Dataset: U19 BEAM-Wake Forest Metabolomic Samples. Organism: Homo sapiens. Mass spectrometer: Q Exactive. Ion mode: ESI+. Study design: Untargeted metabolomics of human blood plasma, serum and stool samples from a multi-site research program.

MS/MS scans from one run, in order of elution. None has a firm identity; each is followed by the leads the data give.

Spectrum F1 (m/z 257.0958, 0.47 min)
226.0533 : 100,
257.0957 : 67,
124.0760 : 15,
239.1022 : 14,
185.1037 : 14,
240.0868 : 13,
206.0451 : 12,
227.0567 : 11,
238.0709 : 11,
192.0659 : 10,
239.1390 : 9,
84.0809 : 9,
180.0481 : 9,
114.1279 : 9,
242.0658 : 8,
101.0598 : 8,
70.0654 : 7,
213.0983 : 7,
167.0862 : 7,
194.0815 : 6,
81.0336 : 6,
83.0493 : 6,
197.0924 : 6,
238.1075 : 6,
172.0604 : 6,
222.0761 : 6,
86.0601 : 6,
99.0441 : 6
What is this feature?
Neutral losses: CH5N to 226.0533. Fragments with one fitting formula: 167.0862 C13H11+, 124.0760 C7H10NO+, 114.1279 C7H16N+, 101.0598 C5H9O2+, 99.0441 C5H7O2+, 86.0601 C4H8NO+, 84.0809 C5H10N+, 83.0493 C5H7O+, 81.0336 C5H5O+, 70.0654 C4H8N+. Candidate ion formulas, none certain: C11H17N2O3S+ (score 0.12, explains 53%). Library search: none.

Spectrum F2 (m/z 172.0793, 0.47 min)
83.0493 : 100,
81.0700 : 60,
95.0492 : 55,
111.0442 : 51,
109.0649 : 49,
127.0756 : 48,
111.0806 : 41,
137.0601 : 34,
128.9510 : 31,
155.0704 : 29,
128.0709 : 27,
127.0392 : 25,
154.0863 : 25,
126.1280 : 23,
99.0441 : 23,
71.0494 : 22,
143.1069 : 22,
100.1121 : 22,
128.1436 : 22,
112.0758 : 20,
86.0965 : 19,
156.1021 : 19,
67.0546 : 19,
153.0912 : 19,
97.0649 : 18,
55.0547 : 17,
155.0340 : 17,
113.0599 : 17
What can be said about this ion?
Fragments with one fitting formula: 112.0758 C6H10NO+, 111.0806 C7H11O+, 109.0649 C7H9O+, 100.1121 C6H14N+, 97.0649 C6H9O+, 95.0492 C6H7O+, 86.0965 C5H12N+, 83.0493 C5H7O+, 81.0700 C6H9+, 71.0494 C4H7O+, 67.0546 C5H7+, 55.0547 C4H7+. Commonly read as 86.0965 (leucine or isoleucine immonium), though other structures fit. Formula: undetermined. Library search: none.

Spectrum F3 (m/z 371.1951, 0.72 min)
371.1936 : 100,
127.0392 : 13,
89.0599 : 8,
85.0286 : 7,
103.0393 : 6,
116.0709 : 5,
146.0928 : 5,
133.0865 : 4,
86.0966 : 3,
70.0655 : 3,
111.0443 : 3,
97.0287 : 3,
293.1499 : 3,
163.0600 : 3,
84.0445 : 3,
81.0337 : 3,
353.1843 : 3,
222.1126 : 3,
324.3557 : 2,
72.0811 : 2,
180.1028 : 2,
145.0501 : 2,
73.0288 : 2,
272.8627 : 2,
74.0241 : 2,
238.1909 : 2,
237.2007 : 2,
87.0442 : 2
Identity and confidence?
Neutral losses: H2O to 353.1843. Fragments with one fitting formula: 163.0600 C6H11O5+, 146.0928 C5H12N3O2+, 145.0501 C6H9O4+, 133.0865 C6H13O3+, 127.0392 C6H7O3+, 116.0709 C5H10NO2+, 111.0443 C6H7O2+, 103.0393 C4H7O3+, 97.0287 C5H5O2+, 89.0599 C4H9O2+, 87.0442 C4H7O2+, 86.0966 C5H12N+, 85.0286 C4H5O2+, 84.0445 C4H6NO+, 81.0337 C5H5O+, 74.0241 C2H4NO2+, 73.0288 C3H5O2+, 72.0811 C4H10N+, 70.0655 C4H8N+. Commonly read as 163.0600 (hexose oxonium), 133.0865 (polyethylene glycol unit), 89.0599 (polyethylene glycol unit), though other structures fit. Formula: undetermined. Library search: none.

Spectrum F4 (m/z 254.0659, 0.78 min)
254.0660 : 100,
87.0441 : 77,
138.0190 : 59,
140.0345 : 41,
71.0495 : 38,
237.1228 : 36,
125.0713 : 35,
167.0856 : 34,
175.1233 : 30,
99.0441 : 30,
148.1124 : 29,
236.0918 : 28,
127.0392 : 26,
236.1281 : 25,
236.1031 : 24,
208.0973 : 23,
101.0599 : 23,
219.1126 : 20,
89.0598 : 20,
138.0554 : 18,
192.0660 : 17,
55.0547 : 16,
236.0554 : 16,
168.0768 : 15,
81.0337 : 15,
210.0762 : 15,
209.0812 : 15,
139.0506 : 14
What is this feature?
C11H12NO6+; most likely C11H11NO6 as [M+H]+. No structure assigned.
Fragment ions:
  55.0547 = C4H7+
  71.0495 = C4H7O+
  81.0337 = C5H5O+
  87.0441 = C4H7O2+
  99.0441 = C5H7O2+
  101.0599 = C5H9O2+
  127.0392 = C6H7O3+
  138.0190 = C6H4NO3+
  138.0554 = C7H8NO2+
  140.0345 = C6H6NO3+
  192.0660 = C10H10NO3+ loss of CH2O3
  210.0762 = C10H12NO4+ loss of CO2
  236.0554 = C11H10NO5+ loss of H2O
  254.0660 = precursor

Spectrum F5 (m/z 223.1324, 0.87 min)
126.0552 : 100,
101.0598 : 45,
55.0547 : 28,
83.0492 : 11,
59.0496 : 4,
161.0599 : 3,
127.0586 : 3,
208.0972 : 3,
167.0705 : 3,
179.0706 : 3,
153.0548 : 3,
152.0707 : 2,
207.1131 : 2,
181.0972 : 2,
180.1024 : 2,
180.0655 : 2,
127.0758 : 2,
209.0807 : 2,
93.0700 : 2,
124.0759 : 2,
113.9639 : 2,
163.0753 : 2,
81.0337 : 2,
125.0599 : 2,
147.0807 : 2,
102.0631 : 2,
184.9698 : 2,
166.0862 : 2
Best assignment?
Fragments with one fitting formula: 101.0598 C5H9O2+, 83.0492 C5H7O+, 55.0547 C4H7+. Formula: undetermined. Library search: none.

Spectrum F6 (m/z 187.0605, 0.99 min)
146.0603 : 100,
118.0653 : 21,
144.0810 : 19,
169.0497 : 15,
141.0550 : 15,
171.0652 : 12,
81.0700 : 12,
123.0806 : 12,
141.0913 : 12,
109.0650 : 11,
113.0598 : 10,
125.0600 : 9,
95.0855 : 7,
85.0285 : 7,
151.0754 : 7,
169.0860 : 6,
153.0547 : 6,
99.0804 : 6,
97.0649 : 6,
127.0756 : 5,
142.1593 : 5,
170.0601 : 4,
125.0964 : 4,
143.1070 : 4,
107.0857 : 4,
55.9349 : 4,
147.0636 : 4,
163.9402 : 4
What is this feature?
Best ion formula, uncertain: C8H11O5+. This spectrum alone may not be enough to confirm it. Much of the strong signal is not assigned to this ion.

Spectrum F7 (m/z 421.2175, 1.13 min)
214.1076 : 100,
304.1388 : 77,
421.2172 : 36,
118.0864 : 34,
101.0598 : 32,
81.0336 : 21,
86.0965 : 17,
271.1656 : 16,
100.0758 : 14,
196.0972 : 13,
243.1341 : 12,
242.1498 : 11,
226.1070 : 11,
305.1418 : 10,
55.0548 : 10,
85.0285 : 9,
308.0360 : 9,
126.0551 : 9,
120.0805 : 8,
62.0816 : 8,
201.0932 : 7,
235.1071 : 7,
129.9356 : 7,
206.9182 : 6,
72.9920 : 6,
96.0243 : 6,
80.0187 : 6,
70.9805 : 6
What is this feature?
Fragments with one fitting formula: 126.0551 C6H8NO2+, 120.0805 C8H10N+, 118.0864 C5H12NO2+, 101.0598 C5H9O2+, 100.0758 C5H10NO+, 86.0965 C5H12N+, 85.0285 C4H5O2+, 81.0336 C5H5O+, 72.9920 C2HO3+, 55.0548 C4H7+. Commonly read as 86.0965 (leucine or isoleucine immonium), though other structures fit. Candidate ion formulas, none certain: C18H33N2O9+ (score 0.19, explains 82%). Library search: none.

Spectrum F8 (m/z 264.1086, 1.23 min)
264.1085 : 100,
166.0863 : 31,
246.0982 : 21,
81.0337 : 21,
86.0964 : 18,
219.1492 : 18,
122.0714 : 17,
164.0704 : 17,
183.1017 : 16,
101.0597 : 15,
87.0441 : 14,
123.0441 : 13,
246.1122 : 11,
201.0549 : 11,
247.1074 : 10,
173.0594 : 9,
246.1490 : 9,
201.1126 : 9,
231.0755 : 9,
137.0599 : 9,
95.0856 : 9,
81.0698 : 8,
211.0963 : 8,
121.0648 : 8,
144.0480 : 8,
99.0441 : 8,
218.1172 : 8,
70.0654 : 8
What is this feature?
C11H14N5O3+; most likely C11H13N5O3 as [M+H]+. No structure assigned. This scan alone may not settle the call.
Fragment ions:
  70.0654 = C4H8N+
  81.0337 = C5H5O+
  81.0698 = C6H9+
  87.0441 = C4H7O2+
  95.0856 = C7H11+
  99.0441 = C5H7O2+
  101.0597 = C5H9O2+
  121.0648 = C8H9O+
  122.0714 = C6H8N3+
  123.0441 = C7H7O2+
  137.0599 = C8H9O2+
  164.0704 = C9H10NO2+
  166.0863 = C9H12NO2+ loss of C2H2N4O
  173.0594 = C9H7N3O+•
  211.0963 = C9H13N3O3+•
  231.0755 = C10H9N5O2+•
  246.0982 = C11H12N5O2+ loss of H2O
  247.1074 = C11H13N5O2+•
  264.1085 = precursor

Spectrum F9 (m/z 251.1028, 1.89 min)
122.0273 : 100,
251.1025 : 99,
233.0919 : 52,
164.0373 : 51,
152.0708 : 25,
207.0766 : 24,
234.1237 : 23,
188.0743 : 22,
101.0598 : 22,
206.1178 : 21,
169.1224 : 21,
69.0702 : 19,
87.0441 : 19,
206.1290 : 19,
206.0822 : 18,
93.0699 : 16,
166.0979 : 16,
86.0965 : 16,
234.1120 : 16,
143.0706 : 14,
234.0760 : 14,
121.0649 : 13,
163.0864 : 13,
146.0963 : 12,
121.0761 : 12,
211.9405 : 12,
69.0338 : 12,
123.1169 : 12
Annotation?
C12H15N2O4+; most likely C12H14N2O4 as [M+H]+. No structure assigned.
Fragment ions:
  69.0338 = C4H5O+
  69.0702 = C5H9+
  87.0441 = C4H7O2+
  93.0699 = C7H9+
  101.0598 = C5H9O2+
  121.0649 = C8H9O+
  121.0761 = C7H9N2+
  123.1169 = C9H15+
  143.0706 = C7H11O3+
  146.0963 = C10H12N+
  152.0708 = C8H10NO2+ loss of C4H5NO2
  163.0864 = C9H11N2O+ loss of C3H4O3
  206.0822 = C11H12NO3+ loss of CH3NO
  207.0766 = C10H11N2O3+ loss of C2H4O
  233.0919 = C12H13N2O3+ loss of H2O
  234.0760 = C12H12NO4+ loss of NH3
  251.1025 = precursor

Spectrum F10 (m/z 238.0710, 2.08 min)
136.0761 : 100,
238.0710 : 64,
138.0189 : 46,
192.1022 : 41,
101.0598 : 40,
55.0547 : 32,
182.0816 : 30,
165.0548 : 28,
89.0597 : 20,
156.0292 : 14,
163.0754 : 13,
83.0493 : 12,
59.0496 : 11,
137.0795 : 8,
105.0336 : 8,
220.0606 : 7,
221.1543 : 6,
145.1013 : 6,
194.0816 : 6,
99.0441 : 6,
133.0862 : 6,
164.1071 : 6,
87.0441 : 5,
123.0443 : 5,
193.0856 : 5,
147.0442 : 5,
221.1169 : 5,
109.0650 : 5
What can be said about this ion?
Best ion formula, uncertain: C11H12NO5+.
Fragment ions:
  55.0547 = C4H7+
  59.0496 = C3H7O+
  83.0493 = C5H7O+
  87.0441 = C4H7O2+
  99.0441 = C5H7O2+
  101.0598 = C5H9O2+
  105.0336 = C7H5O+
  109.0650 = C7H9O+
  123.0443 = C7H7O2+
  136.0761 = C8H10NO+
  138.0189 = C6H4NO3+
  147.0442 = C9H7O2+ loss of C2H5NO3
  156.0292 = C6H6NO4+ loss of C5H6O
  163.0754 = C10H11O2+ loss of CHNO3
  165.0548 = C9H9O3+ loss of C2H3NO2
  182.0816 = C9H12NO3+ loss of C2O2
  194.0816 = C10H12NO3+ loss of CO2
  220.0606 = C11H10NO4+ loss of H2O
  238.0710 = precursor

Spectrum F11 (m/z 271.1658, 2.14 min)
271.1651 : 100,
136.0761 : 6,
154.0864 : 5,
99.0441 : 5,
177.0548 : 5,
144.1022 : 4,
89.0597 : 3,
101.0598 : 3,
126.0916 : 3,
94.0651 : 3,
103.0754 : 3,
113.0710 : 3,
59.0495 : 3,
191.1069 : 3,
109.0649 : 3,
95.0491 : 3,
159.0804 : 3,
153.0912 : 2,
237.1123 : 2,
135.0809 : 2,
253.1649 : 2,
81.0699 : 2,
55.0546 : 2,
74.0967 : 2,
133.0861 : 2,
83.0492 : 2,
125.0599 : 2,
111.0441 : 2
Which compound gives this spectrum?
Best ion formula, uncertain: C13H23N2O4+. This scan alone may not settle the call.
Fragment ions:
  55.0546 = C4H7+
  59.0495 = C3H7O+
  74.0967 = C4H12N+
  81.0699 = C6H9+
  83.0492 = C5H7O+
  89.0597 = C4H9O2+
  94.0651 = C6H8N+
  95.0491 = C6H7O+
  99.0441 = C5H7O2+
  101.0598 = C5H9O2+
  103.0754 = C5H11O2+
  109.0649 = C7H9O+
  111.0441 = C6H7O2+
  113.0710 = C5H9N2O+
  125.0599 = C7H9O2+
  126.0916 = C7H12NO+
  133.0861 = C6H13O3+
  135.0809 = C9H11O+
  136.0761 = C8H10NO+
  144.1022 = C7H14NO2+
  153.0912 = C9H13O2+
  154.0864 = C8H12NO2+
  159.0804 = C11H11O+
  191.1069 = C12H15O2+ loss of CH8N2O2
  271.1651 = precursor

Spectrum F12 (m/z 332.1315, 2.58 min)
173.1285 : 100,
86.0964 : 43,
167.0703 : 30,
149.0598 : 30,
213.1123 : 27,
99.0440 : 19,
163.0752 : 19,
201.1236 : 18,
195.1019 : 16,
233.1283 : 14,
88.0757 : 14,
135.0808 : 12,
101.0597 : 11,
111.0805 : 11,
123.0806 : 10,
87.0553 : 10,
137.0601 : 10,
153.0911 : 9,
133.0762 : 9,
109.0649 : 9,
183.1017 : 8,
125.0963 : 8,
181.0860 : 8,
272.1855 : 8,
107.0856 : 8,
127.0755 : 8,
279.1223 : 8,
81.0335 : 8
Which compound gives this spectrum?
Fragments with one fitting formula: 173.1285 C8H17N2O2+, 137.0601 C8H9O2+, 135.0808 C9H11O+, 133.0762 C8H9N2+, 127.0755 C7H11O2+, 125.0963 C8H13O+, 123.0806 C8H11O+, 111.0805 C7H11O+, 109.0649 C7H9O+, 107.0856 C8H11+, 101.0597 C5H9O2+, 99.0440 C5H7O2+, 88.0757 C4H10NO+, 87.0553 C3H7N2O+, 86.0964 C5H12N+, 81.0335 C5H5O+. Commonly read as 86.0964 (leucine or isoleucine immonium), though other structures fit. Formula: undetermined. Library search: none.

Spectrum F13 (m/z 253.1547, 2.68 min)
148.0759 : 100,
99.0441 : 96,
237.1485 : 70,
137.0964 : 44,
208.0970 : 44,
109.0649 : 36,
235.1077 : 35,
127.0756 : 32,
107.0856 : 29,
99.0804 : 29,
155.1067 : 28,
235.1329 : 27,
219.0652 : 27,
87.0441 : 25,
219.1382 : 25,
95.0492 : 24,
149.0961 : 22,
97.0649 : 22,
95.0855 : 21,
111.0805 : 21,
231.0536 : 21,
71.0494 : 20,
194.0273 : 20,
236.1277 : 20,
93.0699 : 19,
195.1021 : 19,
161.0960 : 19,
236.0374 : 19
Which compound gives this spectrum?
C13H21N2O3+; most likely C13H17NO3 as [M+NH4]+. No structure assigned.
Fragment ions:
  71.0494 = C4H7O+
  87.0441 = C4H7O2+
  93.0699 = C7H9+
  95.0492 = C6H7O+
  95.0855 = C7H11+
  97.0649 = C6H9O+
  99.0441 = C5H7O2+
  99.0804 = C6H11O+
  107.0856 = C8H11+
  109.0649 = C7H9O+
  111.0805 = C7H11O+
  127.0756 = C7H11O2+
  137.0964 = C9H13O+
  148.0759 = C9H10NO+
  149.0961 = C10H13O+
  155.1067 = C9H15O2+ loss of C4H6N2O
  161.0960 = C11H13O+ loss of C2H8N2O2
  195.1021 = C11H15O3+ loss of C2H6N2
  208.0970 = C11H14NO3+ loss of C2H7N
  236.1277 = C13H18NO3+ loss of NH3

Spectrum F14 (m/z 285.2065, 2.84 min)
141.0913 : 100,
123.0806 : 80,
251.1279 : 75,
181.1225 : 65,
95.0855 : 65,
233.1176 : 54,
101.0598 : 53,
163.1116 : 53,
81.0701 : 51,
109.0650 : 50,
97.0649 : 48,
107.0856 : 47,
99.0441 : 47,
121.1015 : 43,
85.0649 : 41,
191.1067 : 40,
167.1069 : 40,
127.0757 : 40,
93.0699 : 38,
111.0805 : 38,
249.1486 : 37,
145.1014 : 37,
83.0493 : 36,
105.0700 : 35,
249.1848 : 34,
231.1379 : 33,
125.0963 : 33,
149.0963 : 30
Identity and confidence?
Best ion formula, uncertain: C16H29O4+.
Fragment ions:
  81.0701 = C6H9+
  83.0493 = C5H7O+
  85.0649 = C5H9O+
  93.0699 = C7H9+
  95.0855 = C7H11+
  97.0649 = C6H9O+
  99.0441 = C5H7O2+
  101.0598 = C5H9O2+
  105.0700 = C8H9+
  107.0856 = C8H11+
  109.0650 = C7H9O+
  111.0805 = C7H11O+
  121.1015 = C9H13+
  123.0806 = C8H11O+
  125.0963 = C8H13O+
  127.0757 = C7H11O2+
  141.0913 = C8H13O2+
  145.1014 = C11H13+
  149.0963 = C10H13O+
  167.1069 = C10H15O2+
  181.1225 = C11H17O2+
  249.1848 = C16H25O2+ loss of 2 H2O

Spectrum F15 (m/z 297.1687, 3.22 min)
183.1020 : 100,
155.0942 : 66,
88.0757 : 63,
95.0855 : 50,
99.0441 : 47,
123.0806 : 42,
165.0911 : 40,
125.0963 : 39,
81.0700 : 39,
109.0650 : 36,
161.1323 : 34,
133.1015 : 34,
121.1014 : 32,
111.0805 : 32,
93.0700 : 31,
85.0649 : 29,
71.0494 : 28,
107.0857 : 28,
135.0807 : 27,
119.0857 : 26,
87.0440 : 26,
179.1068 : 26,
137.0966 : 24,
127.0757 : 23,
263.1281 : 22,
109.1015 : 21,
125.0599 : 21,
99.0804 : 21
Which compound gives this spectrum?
Fragments with one fitting formula: 161.1323 C12H17+, 137.0966 C9H13O+, 135.0807 C9H11O+, 133.1015 C10H13+, 127.0757 C7H11O2+, 125.0963 C8H13O+, 125.0599 C7H9O2+, 123.0806 C8H11O+, 121.1014 C9H13+, 119.0857 C9H11+, 111.0805 C7H11O+, 109.1015 C8H13+, 109.0650 C7H9O+, 107.0857 C8H11+, 99.0804 C6H11O+, 99.0441 C5H7O2+, 95.0855 C7H11+, 93.0700 C7H9+, 88.0757 C4H10NO+, 87.0440 C4H7O2+, 85.0649 C5H9O+, 81.0700 C6H9+, 71.0494 C4H7O+. Formula: undetermined. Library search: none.

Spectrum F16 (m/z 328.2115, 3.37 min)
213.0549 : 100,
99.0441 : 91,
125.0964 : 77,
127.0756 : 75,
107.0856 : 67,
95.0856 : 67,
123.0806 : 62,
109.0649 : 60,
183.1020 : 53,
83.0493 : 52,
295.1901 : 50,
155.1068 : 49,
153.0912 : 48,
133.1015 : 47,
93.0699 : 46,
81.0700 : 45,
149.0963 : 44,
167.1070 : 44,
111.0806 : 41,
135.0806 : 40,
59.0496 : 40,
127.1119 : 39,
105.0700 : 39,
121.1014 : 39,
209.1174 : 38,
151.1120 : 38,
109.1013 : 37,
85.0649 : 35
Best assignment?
Ion formula C17H30NO5+; adduct and structure open. Another ion of the same compound would help confirm this.
Fragment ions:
  59.0496 = C3H7O+
  81.0700 = C6H9+
  83.0493 = C5H7O+
  85.0649 = C5H9O+
  93.0699 = C7H9+
  95.0856 = C7H11+
  99.0441 = C5H7O2+
  105.0700 = C8H9+
  107.0856 = C8H11+
  109.0649 = C7H9O+
  109.1013 = C8H13+
  111.0806 = C7H11O+
  121.1014 = C9H13+
  123.0806 = C8H11O+
  125.0964 = C8H13O+
  127.0756 = C7H11O2+
  127.1119 = C8H15O+
  133.1015 = C10H13+
  135.0806 = C9H11O+
  149.0963 = C10H13O+
  151.1120 = C10H15O+
  153.0912 = C9H13O2+
  155.1068 = C9H15O2+
  167.1070 = C10H15O2+
  183.1020 = C10H15O3+
  209.1174 = C12H17O3+

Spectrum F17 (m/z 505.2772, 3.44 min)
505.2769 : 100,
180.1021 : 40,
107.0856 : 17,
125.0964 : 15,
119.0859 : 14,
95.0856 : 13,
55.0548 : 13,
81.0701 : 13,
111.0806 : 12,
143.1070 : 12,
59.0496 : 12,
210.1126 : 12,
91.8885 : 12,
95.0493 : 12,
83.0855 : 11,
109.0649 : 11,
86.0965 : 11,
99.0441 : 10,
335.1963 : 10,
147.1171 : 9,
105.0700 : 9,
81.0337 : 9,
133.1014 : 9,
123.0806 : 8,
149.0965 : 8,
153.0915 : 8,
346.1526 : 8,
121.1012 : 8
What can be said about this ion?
Fragments with one fitting formula: 153.0915 C9H13O2+, 149.0965 C10H13O+, 147.1171 C11H15+, 143.1070 C8H15O2+, 133.1014 C10H13+, 125.0964 C8H13O+, 123.0806 C8H11O+, 121.1012 C9H13+, 119.0859 C9H11+, 111.0806 C7H11O+, 109.0649 C7H9O+, 107.0856 C8H11+, 105.0700 C8H9+, 99.0441 C5H7O2+, 95.0856 C7H11+, 95.0493 C6H7O+, 86.0965 C5H12N+, 83.0855 C6H11+, 81.0701 C6H9+, 81.0337 C5H5O+, 59.0496 C3H7O+, 55.0548 C4H7+. Commonly read as 86.0965 (leucine or isoleucine immonium), though other structures fit. Formula: undetermined. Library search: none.

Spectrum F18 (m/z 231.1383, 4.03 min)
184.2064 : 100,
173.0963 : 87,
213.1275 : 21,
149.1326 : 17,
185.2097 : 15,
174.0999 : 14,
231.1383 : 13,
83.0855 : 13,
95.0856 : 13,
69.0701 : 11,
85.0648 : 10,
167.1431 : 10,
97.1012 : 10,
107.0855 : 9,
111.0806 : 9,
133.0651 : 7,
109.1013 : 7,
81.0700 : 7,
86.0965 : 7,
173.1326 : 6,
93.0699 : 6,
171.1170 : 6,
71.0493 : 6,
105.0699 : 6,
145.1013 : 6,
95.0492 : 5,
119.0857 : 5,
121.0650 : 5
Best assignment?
Best ion formula, uncertain: C15H19O2+.
Fragment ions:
  69.0701 = C5H9+
  71.0493 = C4H7O+
  81.0700 = C6H9+
  83.0855 = C6H11+
  85.0648 = C5H9O+
  93.0699 = C7H9+
  95.0492 = C6H7O+
  95.0856 = C7H11+
  97.1012 = C7H13+
  105.0699 = C8H9+
  107.0855 = C8H11+
  109.1013 = C8H13+
  111.0806 = C7H11O+
  119.0857 = C9H11+
  121.0650 = C8H9O+
  133.0651 = C9H9O+ loss of C6H10O
  145.1013 = C11H13+ loss of C4H6O2
  149.1326 = C11H17+ loss of C4H2O2
  171.1170 = C13H15+ loss of C2H4O2
  173.0963 = C12H13O+ loss of C3H6O
  173.1326 = C13H17+ loss of C2H2O2
  213.1275 = C15H17O+ loss of H2O
  231.1383 = precursor
Structure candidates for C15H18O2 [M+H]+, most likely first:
  Lindenenol, C=C1C2CC2C2(C)Cc3occ(C)c3C(O)C12 (15%)
  not listed (85%)

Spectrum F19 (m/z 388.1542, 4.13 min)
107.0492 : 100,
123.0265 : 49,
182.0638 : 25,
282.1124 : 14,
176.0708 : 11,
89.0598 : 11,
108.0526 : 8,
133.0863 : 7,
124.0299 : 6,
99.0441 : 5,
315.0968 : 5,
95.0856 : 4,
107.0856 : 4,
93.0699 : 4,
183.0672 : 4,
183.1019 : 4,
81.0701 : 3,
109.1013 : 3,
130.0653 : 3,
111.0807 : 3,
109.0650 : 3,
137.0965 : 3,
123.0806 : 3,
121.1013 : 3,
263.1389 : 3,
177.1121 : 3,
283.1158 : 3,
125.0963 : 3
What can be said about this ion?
Fragments with one fitting formula: 133.0863 C6H13O3+, 107.0492 C7H7O+, 99.0441 C5H7O2+, 89.0598 C4H9O2+. Formula: undetermined. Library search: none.
